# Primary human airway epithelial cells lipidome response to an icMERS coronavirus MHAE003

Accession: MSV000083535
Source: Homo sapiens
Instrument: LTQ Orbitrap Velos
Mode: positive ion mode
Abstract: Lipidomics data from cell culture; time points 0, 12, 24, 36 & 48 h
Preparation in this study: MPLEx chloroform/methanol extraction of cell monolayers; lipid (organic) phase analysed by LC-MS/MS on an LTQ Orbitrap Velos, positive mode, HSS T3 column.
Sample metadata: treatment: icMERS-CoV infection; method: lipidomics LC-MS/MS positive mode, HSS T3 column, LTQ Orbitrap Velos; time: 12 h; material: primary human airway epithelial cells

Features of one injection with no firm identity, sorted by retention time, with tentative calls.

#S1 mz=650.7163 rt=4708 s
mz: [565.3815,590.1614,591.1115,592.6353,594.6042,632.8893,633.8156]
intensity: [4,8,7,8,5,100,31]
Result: Likely inorganic or metal-containing ion. (p = 0.65)

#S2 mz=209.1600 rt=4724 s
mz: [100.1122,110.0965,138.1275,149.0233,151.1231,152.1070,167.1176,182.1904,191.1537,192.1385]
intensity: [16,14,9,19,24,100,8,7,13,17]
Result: No confident formula. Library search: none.

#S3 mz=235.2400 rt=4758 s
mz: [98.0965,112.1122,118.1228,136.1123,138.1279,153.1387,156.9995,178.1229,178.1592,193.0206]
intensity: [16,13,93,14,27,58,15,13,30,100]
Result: The ion at 118.1228 would be the monomer if this is a proton-bound dimer. By mass alone: 118.1228 C6H16NO+. No confident formula. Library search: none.

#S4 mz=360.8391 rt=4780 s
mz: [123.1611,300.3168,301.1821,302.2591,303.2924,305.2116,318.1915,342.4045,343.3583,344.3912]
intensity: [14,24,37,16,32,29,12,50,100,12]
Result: Likely inorganic or metal-containing ion. A better scan would help confirm this. (p = 0.78)

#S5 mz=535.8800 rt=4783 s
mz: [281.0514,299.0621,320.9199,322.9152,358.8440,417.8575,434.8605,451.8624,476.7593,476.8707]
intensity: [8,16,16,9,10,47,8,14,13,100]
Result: Likely siloxane background ion. (p = 0.95)

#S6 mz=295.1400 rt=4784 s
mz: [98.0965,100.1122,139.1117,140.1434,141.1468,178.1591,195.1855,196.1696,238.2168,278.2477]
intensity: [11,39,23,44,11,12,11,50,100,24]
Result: By mass alone: 140.1434 C9H18N+, 139.1117 C9H15O+, 100.1122 C6H14N+, 98.0965 C6H12N+. No confident formula. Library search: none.

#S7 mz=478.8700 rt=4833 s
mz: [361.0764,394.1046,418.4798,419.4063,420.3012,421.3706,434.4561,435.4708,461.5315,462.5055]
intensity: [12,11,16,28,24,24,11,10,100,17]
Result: Likely inorganic or metal-containing ion. A better scan would help confirm this. (p = 0.78)

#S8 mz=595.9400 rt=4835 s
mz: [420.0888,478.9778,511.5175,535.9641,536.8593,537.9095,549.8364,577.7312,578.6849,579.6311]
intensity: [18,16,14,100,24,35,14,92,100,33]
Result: Likely inorganic or metal-containing ion. (p = 0.65)

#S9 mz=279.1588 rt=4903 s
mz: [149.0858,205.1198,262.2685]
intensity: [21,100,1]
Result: Ion formula probably C16H23O4+. Much of the strong signal is not assigned to this ion.

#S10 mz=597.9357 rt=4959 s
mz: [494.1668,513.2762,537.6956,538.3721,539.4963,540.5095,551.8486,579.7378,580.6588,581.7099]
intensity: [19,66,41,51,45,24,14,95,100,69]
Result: Likely inorganic or metal-containing ion. (p = 0.65)

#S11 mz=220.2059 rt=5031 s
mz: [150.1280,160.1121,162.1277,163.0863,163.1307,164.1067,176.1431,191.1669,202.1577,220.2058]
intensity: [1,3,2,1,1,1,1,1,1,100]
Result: Ion formula probably C15H26N+.

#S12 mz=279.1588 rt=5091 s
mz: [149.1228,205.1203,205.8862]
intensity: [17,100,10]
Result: Ion formula probably C16H23O4+.

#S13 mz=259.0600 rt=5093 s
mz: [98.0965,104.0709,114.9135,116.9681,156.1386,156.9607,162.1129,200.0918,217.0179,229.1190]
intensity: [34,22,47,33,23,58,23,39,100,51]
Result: By mass alone: 104.0709 C4H10NO2+, 98.0965 C6H12N+. No confident formula. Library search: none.

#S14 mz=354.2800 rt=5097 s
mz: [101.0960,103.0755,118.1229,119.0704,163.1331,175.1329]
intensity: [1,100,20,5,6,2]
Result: By mass alone: 163.1331 C8H19O3+, 119.0704 C5H11O3+, 118.1229 C6H16NO+, 103.0755 C5H11O2+. No confident formula. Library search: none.

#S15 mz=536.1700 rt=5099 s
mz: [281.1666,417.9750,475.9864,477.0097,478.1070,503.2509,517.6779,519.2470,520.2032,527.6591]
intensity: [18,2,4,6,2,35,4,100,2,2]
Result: Likely siloxane background ion. A better scan would help confirm this. (p = 0.93)
